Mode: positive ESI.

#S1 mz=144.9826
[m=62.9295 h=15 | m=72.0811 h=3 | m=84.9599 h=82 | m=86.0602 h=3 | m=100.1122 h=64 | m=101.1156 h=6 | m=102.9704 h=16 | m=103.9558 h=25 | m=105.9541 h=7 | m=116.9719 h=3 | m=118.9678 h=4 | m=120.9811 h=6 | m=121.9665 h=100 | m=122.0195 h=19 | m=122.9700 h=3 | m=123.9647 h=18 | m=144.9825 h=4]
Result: Reads as inorganic or metal-containing ion. tR 203 s.

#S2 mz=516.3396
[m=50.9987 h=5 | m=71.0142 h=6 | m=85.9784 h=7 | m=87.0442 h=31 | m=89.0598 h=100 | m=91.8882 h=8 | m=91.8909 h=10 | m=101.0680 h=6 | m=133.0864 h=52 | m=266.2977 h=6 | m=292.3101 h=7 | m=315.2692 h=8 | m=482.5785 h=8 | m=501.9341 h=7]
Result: Small ions: 133.0864 C6H13O3+, 89.0598 C4H9O2+, 87.0442 C4H7O2+. Often a marker: 133.0864 (polyethylene glycol unit), 89.0598 (polyethylene glycol unit); isomers are possible. tR 204 s.

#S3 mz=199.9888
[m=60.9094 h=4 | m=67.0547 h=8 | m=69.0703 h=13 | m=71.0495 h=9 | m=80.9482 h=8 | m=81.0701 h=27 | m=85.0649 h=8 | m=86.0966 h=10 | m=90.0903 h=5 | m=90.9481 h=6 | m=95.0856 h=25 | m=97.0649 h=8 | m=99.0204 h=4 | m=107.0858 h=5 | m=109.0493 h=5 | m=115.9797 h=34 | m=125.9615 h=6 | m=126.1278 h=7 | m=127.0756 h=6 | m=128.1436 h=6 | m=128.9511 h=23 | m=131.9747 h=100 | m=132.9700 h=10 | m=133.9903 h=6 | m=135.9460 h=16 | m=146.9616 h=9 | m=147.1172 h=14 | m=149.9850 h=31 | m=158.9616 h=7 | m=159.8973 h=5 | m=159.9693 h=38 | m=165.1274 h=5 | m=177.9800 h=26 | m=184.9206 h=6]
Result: Reads as inorganic or metal-containing ion. tR 204 s.

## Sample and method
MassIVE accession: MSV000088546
